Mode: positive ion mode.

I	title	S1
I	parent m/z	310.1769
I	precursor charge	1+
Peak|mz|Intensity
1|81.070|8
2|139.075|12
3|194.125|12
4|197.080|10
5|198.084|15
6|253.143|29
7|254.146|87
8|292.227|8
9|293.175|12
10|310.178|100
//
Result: Fragments with one fitting formula: 139.075 C8H11O2+, 81.070 C6H9+. No formula scored well. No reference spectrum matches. Retention 9.9 min.

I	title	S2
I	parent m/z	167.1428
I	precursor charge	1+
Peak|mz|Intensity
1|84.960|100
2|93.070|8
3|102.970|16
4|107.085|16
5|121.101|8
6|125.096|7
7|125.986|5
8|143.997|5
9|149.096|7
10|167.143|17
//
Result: Fragments with one fitting formula: 125.096 C8H13O+, 121.101 C9H13+, 107.085 C8H11+, 93.070 C7H9+. No formula scored well. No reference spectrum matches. Retention 9.9 min.

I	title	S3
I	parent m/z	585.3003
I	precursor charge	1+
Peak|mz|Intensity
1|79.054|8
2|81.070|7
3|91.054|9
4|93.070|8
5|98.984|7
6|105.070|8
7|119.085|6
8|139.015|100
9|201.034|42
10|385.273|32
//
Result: Fragments with one fitting formula: 119.085 C9H11+, 105.070 C8H9+, 93.070 C7H9+, 91.054 C7H7+, 81.070 C6H9+, 79.054 C6H7+. No formula scored well. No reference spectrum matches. Retention 9.9 min.

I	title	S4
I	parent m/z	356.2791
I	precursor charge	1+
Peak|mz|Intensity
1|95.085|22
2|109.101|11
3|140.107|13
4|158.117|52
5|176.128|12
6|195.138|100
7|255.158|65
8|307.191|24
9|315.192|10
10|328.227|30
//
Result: Fragments with one fitting formula: 158.117 C8H16NO2+, 140.107 C8H14NO+, 109.101 C8H13+, 95.085 C7H11+. No formula scored well. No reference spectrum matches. Retention 9.9 min.

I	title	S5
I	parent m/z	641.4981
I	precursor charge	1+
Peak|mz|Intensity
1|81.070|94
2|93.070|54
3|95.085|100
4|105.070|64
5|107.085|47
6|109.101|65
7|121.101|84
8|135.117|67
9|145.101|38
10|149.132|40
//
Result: Fragments with one fitting formula: 149.132 C11H17+, 135.117 C10H15+, 121.101 C9H13+, 109.101 C8H13+, 107.085 C8H11+, 105.070 C8H9+, 95.085 C7H11+, 93.070 C7H9+, 81.070 C6H9+. No formula scored well. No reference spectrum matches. Retention 9.9 min.

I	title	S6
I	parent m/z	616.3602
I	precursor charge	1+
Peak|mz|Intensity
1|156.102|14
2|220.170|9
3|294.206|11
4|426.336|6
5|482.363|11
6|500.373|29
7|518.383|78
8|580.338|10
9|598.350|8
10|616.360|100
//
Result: Fragments with one fitting formula: 156.102 C8H14NO2+. No formula scored well. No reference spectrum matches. Retention 10.0 min.

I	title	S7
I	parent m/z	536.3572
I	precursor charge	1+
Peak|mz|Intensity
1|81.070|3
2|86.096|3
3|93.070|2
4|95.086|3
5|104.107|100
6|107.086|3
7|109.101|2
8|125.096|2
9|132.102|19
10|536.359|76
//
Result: Fragments with one fitting formula: 132.102 C6H14NO2+, 104.107 C5H14NO+. Possible markers: 104.107 (choline). No formula scored well. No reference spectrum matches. Retention 10.0 min.

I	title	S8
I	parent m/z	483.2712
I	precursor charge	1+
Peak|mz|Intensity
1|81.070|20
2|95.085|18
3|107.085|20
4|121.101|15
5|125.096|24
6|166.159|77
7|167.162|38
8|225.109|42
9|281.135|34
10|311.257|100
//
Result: Fragments with one fitting formula: 166.159 C11H20N+, 125.096 C8H13O+, 121.101 C9H13+, 107.085 C8H11+, 95.085 C7H11+, 81.070 C6H9+. No formula scored well. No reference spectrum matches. Retention 10.0 min.

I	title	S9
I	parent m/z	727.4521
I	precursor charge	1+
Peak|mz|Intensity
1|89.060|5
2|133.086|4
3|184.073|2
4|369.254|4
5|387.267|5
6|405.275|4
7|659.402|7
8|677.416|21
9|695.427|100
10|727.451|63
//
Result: Fragments with one fitting formula: 89.060 C4H9O2+. No formula scored well. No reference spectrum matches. Retention 10.0 min.

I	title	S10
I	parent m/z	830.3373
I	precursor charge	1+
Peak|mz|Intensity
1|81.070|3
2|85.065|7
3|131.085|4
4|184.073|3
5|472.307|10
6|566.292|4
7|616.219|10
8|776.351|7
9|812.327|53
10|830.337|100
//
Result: Fragments with one fitting formula: 131.085 C10H11+, 85.065 C5H9O+, 81.070 C6H9+. No formula scored well. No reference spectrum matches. Retention 10.0 min.

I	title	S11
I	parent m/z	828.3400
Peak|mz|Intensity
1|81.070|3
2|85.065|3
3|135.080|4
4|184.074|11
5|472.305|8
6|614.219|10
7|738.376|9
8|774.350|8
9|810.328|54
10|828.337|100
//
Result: Fragments with one fitting formula: 135.080 C9H11O+, 85.065 C5H9O+, 81.070 C6H9+. No formula scored well. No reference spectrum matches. Retention 10.0 min.

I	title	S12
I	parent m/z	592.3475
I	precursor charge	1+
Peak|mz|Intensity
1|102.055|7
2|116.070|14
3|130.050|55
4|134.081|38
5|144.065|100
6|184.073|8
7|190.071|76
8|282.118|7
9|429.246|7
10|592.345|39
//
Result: Fragments with one fitting formula: 144.065 C6H10NO3+, 134.081 C5H12NO3+, 130.050 C5H8NO3+, 116.070 C5H10NO2+, 102.055 C4H8NO2+. No formula scored well. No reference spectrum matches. Retention 10.0 min.

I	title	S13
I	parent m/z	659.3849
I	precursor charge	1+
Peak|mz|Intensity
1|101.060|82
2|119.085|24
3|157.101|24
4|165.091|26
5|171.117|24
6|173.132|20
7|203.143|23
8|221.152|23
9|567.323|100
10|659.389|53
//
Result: Fragments with one fitting formula: 173.132 C13H17+, 171.117 C13H15+, 157.101 C12H13+, 119.085 C9H11+, 101.060 C5H9O2+. No formula scored well. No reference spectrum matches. Retention 10.0 min.

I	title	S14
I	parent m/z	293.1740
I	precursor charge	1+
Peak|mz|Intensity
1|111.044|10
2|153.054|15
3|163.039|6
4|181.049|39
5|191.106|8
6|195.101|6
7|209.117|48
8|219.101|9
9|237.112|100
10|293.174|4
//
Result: Fragments with one fitting formula: 153.054 C8H9O3+, 111.044 C6H7O2+. No formula scored well. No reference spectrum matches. Retention 10.0 min.

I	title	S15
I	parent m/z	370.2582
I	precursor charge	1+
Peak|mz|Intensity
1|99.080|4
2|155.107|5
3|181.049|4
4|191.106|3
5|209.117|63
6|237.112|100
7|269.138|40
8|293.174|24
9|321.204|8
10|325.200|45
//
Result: No formula scored well. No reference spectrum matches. Retention 10.1 min.

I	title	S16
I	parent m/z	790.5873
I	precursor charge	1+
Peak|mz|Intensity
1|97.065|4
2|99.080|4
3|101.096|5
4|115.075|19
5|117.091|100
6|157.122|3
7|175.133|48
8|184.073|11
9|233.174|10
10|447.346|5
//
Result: Fragments with one fitting formula: 117.091 C6H13O2+, 115.075 C6H11O2+. No formula scored well. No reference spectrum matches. Retention 10.1 min.

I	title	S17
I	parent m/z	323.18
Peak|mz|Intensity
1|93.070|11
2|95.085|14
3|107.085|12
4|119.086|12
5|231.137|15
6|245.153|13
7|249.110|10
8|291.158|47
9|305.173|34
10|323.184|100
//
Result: Fragments with one fitting formula: 119.086 C9H11+, 107.085 C8H11+, 95.085 C7H11+, 93.070 C7H9+. No formula scored well. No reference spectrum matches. Retention 10.1 min.

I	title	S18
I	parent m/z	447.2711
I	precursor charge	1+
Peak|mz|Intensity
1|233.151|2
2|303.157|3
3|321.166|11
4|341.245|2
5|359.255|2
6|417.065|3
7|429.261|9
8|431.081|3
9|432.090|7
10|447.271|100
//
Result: No formula scored well. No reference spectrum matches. Retention 10.2 min.

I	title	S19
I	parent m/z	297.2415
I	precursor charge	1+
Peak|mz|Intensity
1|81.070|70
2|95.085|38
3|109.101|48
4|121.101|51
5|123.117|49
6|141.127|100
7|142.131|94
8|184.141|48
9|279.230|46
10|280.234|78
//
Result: Fragments with one fitting formula: 141.127 C9H17O+, 123.117 C9H15+, 121.101 C9H13+, 109.101 C8H13+, 95.085 C7H11+, 81.070 C6H9+. No formula scored well. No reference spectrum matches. Retention 10.2 min.

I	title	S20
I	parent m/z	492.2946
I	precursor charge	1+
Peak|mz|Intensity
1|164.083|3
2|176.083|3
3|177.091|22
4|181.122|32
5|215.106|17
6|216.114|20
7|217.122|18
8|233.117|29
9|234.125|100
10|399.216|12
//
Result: No formula scored well. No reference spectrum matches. Retention 10.3 min.

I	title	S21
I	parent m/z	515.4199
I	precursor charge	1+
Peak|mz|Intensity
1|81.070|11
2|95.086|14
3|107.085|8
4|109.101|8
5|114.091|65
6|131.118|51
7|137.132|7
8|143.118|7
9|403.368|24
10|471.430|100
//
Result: Fragments with one fitting formula: 143.118 C7H15N2O+, 137.132 C10H17+, 131.118 C6H15N2O+, 114.091 C6H12NO+, 109.101 C8H13+, 107.085 C8H11+, 95.086 C7H11+, 81.070 C6H9+. No formula scored well. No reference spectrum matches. Retention 10.3 min.

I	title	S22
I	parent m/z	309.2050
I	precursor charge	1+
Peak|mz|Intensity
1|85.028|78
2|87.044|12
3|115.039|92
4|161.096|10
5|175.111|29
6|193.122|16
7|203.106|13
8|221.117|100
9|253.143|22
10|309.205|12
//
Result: Fragments with one fitting formula: 115.039 C5H7O3+, 87.044 C4H7O2+, 85.028 C4H5O2+. No formula scored well. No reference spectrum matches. Retention 10.3 min.

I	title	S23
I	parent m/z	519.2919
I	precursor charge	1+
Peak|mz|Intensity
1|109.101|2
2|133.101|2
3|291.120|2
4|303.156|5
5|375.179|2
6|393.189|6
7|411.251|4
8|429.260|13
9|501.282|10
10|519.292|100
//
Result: Fragments with one fitting formula: 109.101 C8H13+. No formula scored well. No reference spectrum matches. Retention 10.3 min.

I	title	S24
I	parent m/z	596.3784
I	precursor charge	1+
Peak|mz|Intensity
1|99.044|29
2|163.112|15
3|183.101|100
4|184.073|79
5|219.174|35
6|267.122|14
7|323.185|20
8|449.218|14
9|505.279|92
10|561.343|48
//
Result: Fragments with one fitting formula: 163.112 C11H15O+, 99.044 C5H7O2+. No formula scored well. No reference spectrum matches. Retention 10.3 min.

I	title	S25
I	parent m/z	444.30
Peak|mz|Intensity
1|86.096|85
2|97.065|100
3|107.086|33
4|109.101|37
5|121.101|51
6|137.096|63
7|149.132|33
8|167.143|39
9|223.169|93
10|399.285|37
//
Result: Fragments with one fitting formula: 167.143 C11H19O+, 149.132 C11H17+, 137.096 C9H13O+, 121.101 C9H13+, 109.101 C8H13+, 107.086 C8H11+, 97.065 C6H9O+, 86.096 C5H12N+. Possible markers: 86.096 (leucine or isoleucine immonium). No formula scored well. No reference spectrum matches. Retention 10.3 min.

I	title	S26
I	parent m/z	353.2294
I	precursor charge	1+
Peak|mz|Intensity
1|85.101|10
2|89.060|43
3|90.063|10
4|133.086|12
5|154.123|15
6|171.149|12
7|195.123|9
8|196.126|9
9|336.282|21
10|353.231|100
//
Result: Fragments with one fitting formula: 171.149 C9H19N2O+, 154.123 C9H16NO+, 89.060 C4H9O2+, 85.101 C6H13+. Possible markers: 89.060 (polyethylene glycol unit). No formula scored well. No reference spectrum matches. Retention 10.3 min.

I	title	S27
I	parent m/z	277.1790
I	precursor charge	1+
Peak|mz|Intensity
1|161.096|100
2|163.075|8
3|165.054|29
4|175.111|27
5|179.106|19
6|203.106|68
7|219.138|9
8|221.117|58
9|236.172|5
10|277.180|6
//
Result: No formula scored well. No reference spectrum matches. Retention 10.3 min.

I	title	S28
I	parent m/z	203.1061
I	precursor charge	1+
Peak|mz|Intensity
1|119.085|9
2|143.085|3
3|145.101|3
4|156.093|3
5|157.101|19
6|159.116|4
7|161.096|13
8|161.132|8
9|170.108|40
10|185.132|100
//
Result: Fragments with one fitting formula: 157.101 C12H13+, 119.085 C9H11+. No formula scored well. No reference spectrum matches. Retention 10.4 min.

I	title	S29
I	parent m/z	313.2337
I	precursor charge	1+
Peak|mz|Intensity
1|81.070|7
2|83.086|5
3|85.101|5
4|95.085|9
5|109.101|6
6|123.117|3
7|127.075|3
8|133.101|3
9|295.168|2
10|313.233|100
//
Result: Fragments with one fitting formula: 109.101 C8H13+, 95.085 C7H11+, 85.101 C6H13+, 83.086 C6H11+, 81.070 C6H9+. No formula scored well. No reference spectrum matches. Retention 10.4 min.

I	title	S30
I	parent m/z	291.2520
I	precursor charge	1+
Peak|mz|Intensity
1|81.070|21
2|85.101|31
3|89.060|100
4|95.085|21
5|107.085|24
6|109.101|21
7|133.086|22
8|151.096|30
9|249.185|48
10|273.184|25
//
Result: Fragments with one fitting formula: 151.096 C6H15O4+, 89.060 C4H9O2+, 85.101 C6H13+, 81.070 C6H9+. Possible markers: 89.060 (polyethylene glycol unit). No formula scored well. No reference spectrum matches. Retention 10.4 min.
